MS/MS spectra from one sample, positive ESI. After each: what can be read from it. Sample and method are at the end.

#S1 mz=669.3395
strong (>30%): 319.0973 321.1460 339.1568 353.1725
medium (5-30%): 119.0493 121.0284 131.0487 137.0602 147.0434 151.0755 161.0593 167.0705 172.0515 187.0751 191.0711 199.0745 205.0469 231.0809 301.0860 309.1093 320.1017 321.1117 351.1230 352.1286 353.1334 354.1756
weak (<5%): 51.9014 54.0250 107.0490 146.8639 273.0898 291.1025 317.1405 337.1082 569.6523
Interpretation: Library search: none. No formula scored well. Fragments with one fitting formula: 167.0705 C9H11O3+, 151.0755 C9H11O2+, 137.0602 C8H9O2+, 131.0487 C9H7O+. It comes off at 278 s.

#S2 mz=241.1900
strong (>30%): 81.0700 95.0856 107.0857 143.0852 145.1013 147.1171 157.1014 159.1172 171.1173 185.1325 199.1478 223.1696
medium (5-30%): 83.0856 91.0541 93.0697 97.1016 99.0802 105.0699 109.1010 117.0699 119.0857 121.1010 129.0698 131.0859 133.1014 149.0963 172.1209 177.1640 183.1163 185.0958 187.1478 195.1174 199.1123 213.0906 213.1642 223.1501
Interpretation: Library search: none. No formula scored well. Fragments with one fitting formula: 121.1010 C9H13+, 109.1010 C8H13+, 107.0857 C8H11+, 99.0802 C6H11O+, 97.1016 C7H13+, 95.0856 C7H11+, 93.0697 C7H9+, 83.0856 C6H11+, 81.0700 C6H9+. It comes off at 281 s.

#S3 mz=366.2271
strong (>30%): 285.1845 [C19H25O2+] 335.0912 349.1997 [C20H29O5+]
medium (5-30%): 67.0546 [C5H7+] 79.0545 [C6H7+] 81.0702 [C6H9+] 91.0539 [C7H7+] 93.0700 [C7H9+] 95.0854 [C7H11+] 107.0856 [C8H11+] 109.1012 [C8H13+] 119.0856 [C9H11+] 123.0807 [C8H11O+] 126.0524 131.0859 [C10H11+] 133.1013 [C10H13+] 145.1010 [C11H13+] 147.1173 [C11H15+] 149.0962 [C10H13O+] 159.1166 [C12H15+] 163.1124 [C11H15O+] 173.1321 [C13H17+] 187.1480 [C14H19+] 197.1329 [C15H17+] 257.1900 [C18H25O+] 261.0915 262.2128 267.1758 275.2008 [C18H27O2+] 289.0837 303.1945 [C19H27O3+] 307.0967 307.2719 317.0813 331.1919
weak (<5%): 121.1012 [C9H13+]
Interpretation: Best ion formula, uncertain: C20H32NO5+. It comes off at 293 s.
Chance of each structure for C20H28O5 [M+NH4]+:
  CC1CC2OC(=O)C3(C)CCCC(C)(C23)C12CCC1(COC(=O)C1)O2 0.14
  C=C1CCC2C(C)(C=O)C(O)CCC2(C)C1CC=C1C(=O)OCC1O 0.13
  not listed 0.73

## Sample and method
Acquired on: Q Exactive
Preparation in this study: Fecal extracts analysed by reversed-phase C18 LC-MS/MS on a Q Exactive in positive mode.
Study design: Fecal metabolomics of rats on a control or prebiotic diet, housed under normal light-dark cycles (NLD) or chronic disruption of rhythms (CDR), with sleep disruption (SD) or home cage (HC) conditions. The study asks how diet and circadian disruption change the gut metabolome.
Run details: run type: medium control
Project: ONR Primary - Rat - fecal
Keywords: ONR, Stool, metabolomics, sleep, GNPS
